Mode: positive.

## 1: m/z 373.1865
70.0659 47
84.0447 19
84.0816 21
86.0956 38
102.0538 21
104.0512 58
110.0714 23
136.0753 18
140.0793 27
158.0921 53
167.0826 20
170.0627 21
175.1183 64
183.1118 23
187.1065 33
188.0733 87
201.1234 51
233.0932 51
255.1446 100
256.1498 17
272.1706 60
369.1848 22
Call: By mass alone: 102.0538 C4H8NO2+, 86.0956 C5H12N+, 84.0816 C5H10N+, 84.0447 C4H6NO+, 70.0659 C4H8N+. Commonly read as 86.0956 (leucine or isoleucine immonium), 84.0816 (lysine or pipecolate immonium), 84.0447 (glutamate or glutamine fragment), though other structures fit. Retention 2.5 min.

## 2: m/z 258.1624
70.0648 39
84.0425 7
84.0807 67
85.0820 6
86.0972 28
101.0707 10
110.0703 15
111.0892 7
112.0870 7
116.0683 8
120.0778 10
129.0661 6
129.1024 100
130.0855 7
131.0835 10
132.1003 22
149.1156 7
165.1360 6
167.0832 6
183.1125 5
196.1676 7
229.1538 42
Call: By mass alone: 101.0707 C4H9N2O+, 86.0972 C5H12N+, 84.0807 C5H10N+, 70.0648 C4H8N+. Commonly read as 86.0972 (leucine or isoleucine immonium), 84.0807 (lysine or pipecolate immonium), 70.0648 (proline immonium), though other structures fit. Retention 1.2 min.

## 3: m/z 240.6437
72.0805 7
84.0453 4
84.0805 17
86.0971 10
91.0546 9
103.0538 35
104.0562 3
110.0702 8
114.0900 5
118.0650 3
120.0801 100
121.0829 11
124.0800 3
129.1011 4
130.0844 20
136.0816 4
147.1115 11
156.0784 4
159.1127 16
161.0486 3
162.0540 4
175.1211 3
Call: Unassigned. Retention 2.5 min.

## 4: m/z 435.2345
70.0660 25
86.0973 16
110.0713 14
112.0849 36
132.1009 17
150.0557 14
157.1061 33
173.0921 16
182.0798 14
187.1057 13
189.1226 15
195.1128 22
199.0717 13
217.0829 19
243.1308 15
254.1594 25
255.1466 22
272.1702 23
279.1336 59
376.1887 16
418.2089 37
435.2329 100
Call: Mass differences fit NH3 to 418.2089. By mass alone: 86.0973 C5H12N+, 70.0660 C4H8N+. Commonly read as 86.0973 (leucine or isoleucine immonium), 70.0660 (proline immonium), though other structures fit. Retention 0.8 min.

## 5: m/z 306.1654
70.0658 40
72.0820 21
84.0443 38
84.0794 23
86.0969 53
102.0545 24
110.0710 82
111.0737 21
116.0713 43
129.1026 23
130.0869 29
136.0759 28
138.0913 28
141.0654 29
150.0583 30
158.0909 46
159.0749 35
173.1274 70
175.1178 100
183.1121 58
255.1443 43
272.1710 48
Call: By mass alone: 141.0654 C6H9N2O2+, 130.0869 C6H12NO2+, 116.0713 C5H10NO2+, 102.0545 C4H8NO2+, 86.0969 C5H12N+, 84.0794 C5H10N+, 84.0443 C4H6NO+, 70.0658 C4H8N+. Commonly read as 86.0969 (leucine or isoleucine immonium), 84.0794 (lysine or pipecolate immonium), 84.0443 (glutamate or glutamine fragment), though other structures fit. Retention 0.5 min.

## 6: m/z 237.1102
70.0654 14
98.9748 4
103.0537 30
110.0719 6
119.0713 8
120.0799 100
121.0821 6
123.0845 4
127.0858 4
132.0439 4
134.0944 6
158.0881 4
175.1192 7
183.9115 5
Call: By mass alone: 103.0537 C8H7+, 70.0654 C4H8N+. Retention 2.1 min.

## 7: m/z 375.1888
70.0652 22 C4H8N+
83.0604 13 C4H7N2+
84.0438 11 C4H6NO+
86.0966 16 C5H12N+
102.0537 10
110.0692 22
132.1023 18 C6H14NO2+
133.0628 11 C7H7N3+•
145.0952 12
155.0800 11
157.0594 28 C6H9N2O3+
157.1312 16
158.0939 12
181.0592 18 C8H9N2O3+
185.0526 11
187.1437 12 C9H19N2O2+
197.1276 21 C10H17N2O2+
198.0892 11
199.0693 11
209.0570 16
215.1384 100 C10H19N2O3+
216.0986 15 C8H14N3O4+
Call: C15H27N4O7+; most likely C15H26N4O7 as [M+H]+. No structure assigned. This scan alone may not settle the call. Retention 1.1 min.
Structure candidates for C15H26N4O7 [M+H]+, most likely first: Asn-Glu-Leu, CC(C)CC(NC(=O)C(CCC(=O)O)NC(=O)C(N)CC(N)=O)C(=O)O 10%; Asn-Glu-Ile, CCC(C)C(NC(=O)C(CCC(=O)O)NC(=O)C(N)CC(N)=O)C(=O)O 6%; none of these 84%

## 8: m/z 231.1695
69.0720 8
70.0650 15 C4H8N+
72.0817 4 C4H10N+
84.0807 6 C5H10N+
86.0962 100 C5H12N+
93.0705 5 C7H9+
107.0480 3
110.0698 7
111.0752 3
116.0690 3
119.0865 3
120.0801 11 C8H10N+
122.0695 3
124.1132 4
129.1032 3
130.0813 5
140.1036 3
156.0770 3
175.1142 4
Call: [M+H]+ of C11H22N2O3; a weak lead is H-Ile-Val-OH, CCC(C)C(N)C(=O)NC(C(=O)O)C(C)C or something close to it. Likely class: Carboxylic acids and derivatives. Retention 1.0 min.
Structure candidates for C11H22N2O3 [M+H]+, most likely first: H-Ile-Val-OH, CCC(C)C(N)C(=O)NC(C(=O)O)C(C)C 49%; Leucylvaline, CC(C)CC(N)C(=O)NC(C(=O)O)C(C)C 6%; none of these 45%

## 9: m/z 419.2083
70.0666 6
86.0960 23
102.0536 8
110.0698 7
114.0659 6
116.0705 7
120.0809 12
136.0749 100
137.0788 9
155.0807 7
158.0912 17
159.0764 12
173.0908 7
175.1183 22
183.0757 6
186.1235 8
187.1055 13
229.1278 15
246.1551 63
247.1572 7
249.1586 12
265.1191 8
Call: By mass alone: 120.0809 C8H10N+, 116.0705 C5H10NO2+, 102.0536 C4H8NO2+, 86.0960 C5H12N+. Commonly read as 86.0960 (leucine or isoleucine immonium), though other structures fit. Retention 2.5 min.

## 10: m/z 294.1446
72.0803 4 C4H10N+
84.0450 15 C4H6NO+
84.0804 22 C5H10N+
91.0531 5 C7H7+
103.0547 12 C8H7+
107.0501 5 C7H7O+
110.0707 11 C5H8N3+
114.0660 4 C4H8N3O+
119.0494 6 C8H7O+
120.0802 100 C8H10N+
121.0840 11
129.1042 15
130.0494 41 C5H8NO3+
130.0858 15 C6H12NO2+
136.0757 28 C8H10NO+
147.0750 8 C5H11N2O3+
147.1142 5
156.0773 4 C6H10N3O2+
165.0541 8 C9H9O3+
166.0705 8
175.1174 5
206.1158 12 C12H16NO2+ (loss of C2H4N2O2)
Call: Likely Phe-Gln, NC(=O)CCC(NC(=O)C(N)Cc1ccccc1)C(=O)O or a close isomer (C14H19N3O4, [M+H]+). Likely class: Carboxylic acids and derivatives. Retention 0.7 min.
Structure candidates for C14H19N3O4 [M+H]+, most likely first: Phe-Gln, NC(=O)CCC(NC(=O)C(N)Cc1ccccc1)C(=O)O 82%; none of these 18%

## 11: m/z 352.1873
70.0656 6 C4H8N+
72.0807 7 C4H10N+
84.0439 7 C4H6NO+
84.0817 7 C5H10N+
110.0712 29 C5H8N3+
120.0804 11 C8H10N+
129.0998 10
130.0876 8
136.0752 100 C8H10NO+
137.0776 11
146.0597 12 C9H8NO+
147.1122 7 C6H15N2O2+
157.1322 5 C8H17N2O+
159.0970 6
165.1012 7 C9H13N2O+
173.1285 8 C8H17N2O2+
207.1097 14
215.1374 9 C10H19N2O3+
221.0943 5
226.1184 8 C10H16N3O3+
269.1233 9
286.1480 6
Call: C17H26N3O5+; most likely C17H25N3O5 as [M+H]+. No structure assigned. Retention 2.5 min.
Structure candidates for C17H25N3O5 [M+H]+, most likely first: Tyr-Ala-Val, CC(NC(=O)C(N)Cc1ccc(O)cc1)C(=O)NC(C(=O)O)C(C)C 23%; Ala-Tyr-Val, CC(N)C(=O)NC(Cc1ccc(O)cc1)C(=O)NC(C(=O)O)C(C)C 17%; Tyr-Gly-Leu, CC(C)CC(NC(=O)CNC(=O)C(N)Cc1ccc(O)cc1)C(=O)O 6%; Val-Tyr-Ala, CC(NC(=O)C(Cc1ccc(O)cc1)NC(=O)C(N)C(C)C)C(=O)O 4%; Tyr-Val-Ala, CC(NC(=O)C(NC(=O)C(N)Cc1ccc(O)cc1)C(C)C)C(=O)O 4%; none of these 46%

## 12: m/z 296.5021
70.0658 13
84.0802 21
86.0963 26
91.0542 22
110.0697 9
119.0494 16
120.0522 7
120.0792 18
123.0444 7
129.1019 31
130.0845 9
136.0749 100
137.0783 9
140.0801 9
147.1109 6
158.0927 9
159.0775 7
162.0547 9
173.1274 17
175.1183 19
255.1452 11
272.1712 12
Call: By mass alone: 91.0542 C7H7+, 86.0963 C5H12N+, 84.0802 C5H10N+, 70.0658 C4H8N+. Commonly read as 91.0542 (benzyl or tropylium), 86.0963 (leucine or isoleucine immonium), 84.0802 (lysine or pipecolate immonium), though other structures fit. Retention 2.2 min.

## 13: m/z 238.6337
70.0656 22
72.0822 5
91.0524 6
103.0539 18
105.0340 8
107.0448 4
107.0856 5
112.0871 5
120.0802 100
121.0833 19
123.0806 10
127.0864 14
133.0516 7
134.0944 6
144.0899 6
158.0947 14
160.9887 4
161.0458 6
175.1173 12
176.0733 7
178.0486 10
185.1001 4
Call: No confident match or formula. Retention 2.2 min.

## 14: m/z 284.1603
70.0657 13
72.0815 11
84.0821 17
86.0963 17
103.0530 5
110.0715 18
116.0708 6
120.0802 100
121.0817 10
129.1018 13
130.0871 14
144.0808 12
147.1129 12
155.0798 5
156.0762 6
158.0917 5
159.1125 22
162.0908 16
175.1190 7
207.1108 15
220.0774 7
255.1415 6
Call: By mass alone: 144.0808 C10H10N+, 130.0871 C6H12NO2+, 120.0802 C8H10N+, 116.0708 C5H10NO2+, 86.0963 C5H12N+, 72.0815 C4H10N+, 70.0657 C4H8N+. Commonly read as 120.0802 (phenylalanine immonium), 86.0963 (leucine or isoleucine immonium), though other structures fit. Tentative formulas, best first: C13H22N3O4+ (score 0.33, explains 78%). Retention 2.6 min.

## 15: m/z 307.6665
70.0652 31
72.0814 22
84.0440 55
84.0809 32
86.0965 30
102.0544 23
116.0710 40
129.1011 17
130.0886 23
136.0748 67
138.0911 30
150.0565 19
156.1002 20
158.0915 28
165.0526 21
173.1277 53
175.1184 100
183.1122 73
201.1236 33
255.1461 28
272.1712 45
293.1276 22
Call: By mass alone: 102.0544 C4H8NO2+, 86.0965 C5H12N+, 84.0809 C5H10N+, 84.0440 C4H6NO+, 72.0814 C4H10N+, 70.0652 C4H8N+. Commonly read as 86.0965 (leucine or isoleucine immonium), 84.0809 (lysine or pipecolate immonium), 84.0440 (glutamate or glutamine fragment), though other structures fit. Retention 0.5 min.

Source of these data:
Organism: Mus musculus
Instrument: maXis
Preparation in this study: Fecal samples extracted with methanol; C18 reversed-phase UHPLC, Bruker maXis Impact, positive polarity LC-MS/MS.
Run details: extract: methanol; method: C18 RP-UHPLC, positive mode, maXis Impact; material: feces
Data set: SEED Mouse Fecal
